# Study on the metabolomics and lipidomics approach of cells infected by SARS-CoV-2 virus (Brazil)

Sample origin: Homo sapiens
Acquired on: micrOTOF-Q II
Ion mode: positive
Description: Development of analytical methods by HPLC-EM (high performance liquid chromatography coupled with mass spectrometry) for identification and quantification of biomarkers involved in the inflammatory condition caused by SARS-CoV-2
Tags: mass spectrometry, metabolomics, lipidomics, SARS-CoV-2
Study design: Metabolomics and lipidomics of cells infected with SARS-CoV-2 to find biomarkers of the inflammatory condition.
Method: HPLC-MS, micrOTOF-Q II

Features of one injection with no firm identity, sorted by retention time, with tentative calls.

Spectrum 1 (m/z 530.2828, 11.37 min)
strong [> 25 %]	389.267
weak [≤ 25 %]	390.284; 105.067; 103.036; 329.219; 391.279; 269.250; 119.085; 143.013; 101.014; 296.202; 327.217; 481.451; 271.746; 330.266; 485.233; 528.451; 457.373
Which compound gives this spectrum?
Assigned ions: 391.279 C24H39O4+, 389.267 C24H37O4+. Best ion formula, uncertain: C26H45NO8P+. Class: Glycerophospholipids. Estimated probability 0.83.

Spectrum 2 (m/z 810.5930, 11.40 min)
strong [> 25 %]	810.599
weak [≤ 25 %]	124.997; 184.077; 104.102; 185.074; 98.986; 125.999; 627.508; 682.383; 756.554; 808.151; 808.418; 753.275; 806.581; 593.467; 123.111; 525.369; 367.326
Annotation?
The ion is C46H85NO8P+.

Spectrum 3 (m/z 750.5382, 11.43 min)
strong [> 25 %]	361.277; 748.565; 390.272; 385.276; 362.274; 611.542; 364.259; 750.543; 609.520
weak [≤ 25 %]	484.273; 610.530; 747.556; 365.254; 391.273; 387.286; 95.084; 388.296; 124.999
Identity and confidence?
Main product ions: 610.530 C37H73NO3P+, 390.272 C20H41NO4P+, 387.286 C25H39O3+, 364.259 C18H39NO4P+. C43H77NO7P+; most likely C43H76NO7P as [M+H]+. No structure assigned. Estimated probability 0.99.

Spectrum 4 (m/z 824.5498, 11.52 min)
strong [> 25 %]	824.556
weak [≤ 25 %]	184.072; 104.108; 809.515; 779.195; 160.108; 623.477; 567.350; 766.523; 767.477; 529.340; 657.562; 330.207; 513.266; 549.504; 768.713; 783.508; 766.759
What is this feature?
A weak lead: PC 36:2, C44H84NO8P, [M+K]+. This ion alone may not settle the call. Estimated probability 0.52.

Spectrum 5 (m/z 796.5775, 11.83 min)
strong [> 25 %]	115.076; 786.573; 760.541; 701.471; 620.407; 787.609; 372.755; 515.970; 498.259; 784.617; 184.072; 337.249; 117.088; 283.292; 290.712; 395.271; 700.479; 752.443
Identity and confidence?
Fragments: 498.259 C25H41NO7P+, 184.072 C5H15NO4P+. Best ion formula, uncertain: C45H83NO8P+.

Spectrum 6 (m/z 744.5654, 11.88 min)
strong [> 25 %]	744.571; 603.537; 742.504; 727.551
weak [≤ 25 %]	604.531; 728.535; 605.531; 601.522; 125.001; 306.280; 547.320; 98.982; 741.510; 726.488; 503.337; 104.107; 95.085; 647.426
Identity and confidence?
Small ions: 104.107 C5H14NO+, 95.085 C7H11+.

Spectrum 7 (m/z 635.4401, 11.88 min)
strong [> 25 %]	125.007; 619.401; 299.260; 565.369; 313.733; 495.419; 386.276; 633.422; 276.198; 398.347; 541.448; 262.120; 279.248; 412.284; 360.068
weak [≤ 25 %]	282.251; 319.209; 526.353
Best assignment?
Unassigned.

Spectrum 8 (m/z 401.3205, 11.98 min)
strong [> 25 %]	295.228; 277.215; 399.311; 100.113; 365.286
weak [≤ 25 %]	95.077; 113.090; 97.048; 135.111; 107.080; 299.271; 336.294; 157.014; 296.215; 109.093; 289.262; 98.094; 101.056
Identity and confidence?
Small ions: 135.111 C5H15N2O2+, 107.080 C3H11N2O2+, 100.113 C6H14N+.

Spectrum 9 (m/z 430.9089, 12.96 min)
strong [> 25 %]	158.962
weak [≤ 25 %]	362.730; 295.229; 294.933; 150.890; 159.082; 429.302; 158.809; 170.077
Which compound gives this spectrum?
Reads as inorganic or metal-containing ion. This scan alone may not settle the call. Estimated probability 0.73.

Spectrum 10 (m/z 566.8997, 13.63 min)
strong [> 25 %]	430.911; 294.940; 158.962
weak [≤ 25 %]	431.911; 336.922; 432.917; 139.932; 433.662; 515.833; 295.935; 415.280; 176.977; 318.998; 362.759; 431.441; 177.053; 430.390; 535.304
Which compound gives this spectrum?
Reads as inorganic or metal-containing ion. Estimated probability 0.80.

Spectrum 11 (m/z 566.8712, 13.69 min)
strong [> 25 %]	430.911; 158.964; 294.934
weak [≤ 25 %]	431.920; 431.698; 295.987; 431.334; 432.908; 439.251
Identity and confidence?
Reads as inorganic or metal-containing ion. Estimated probability 0.80.

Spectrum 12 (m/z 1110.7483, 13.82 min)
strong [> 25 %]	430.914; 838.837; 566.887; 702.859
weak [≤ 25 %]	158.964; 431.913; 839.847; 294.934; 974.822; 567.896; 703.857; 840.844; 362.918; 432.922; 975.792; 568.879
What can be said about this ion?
Probably not a sample metabolite as such: salt cluster ion, C13H15N2O33Na15K+. Estimated probability 0.58.

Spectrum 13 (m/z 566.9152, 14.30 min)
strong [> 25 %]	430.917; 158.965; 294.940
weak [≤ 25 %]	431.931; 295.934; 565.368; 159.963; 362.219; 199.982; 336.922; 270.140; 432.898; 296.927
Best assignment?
Reads as inorganic or metal-containing ion. Estimated probability 0.80.

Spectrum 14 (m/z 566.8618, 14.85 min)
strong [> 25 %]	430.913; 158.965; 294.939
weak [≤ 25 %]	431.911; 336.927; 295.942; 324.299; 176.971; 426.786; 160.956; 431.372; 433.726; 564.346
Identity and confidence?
Reads as inorganic or metal-containing ion. Estimated probability 0.80.
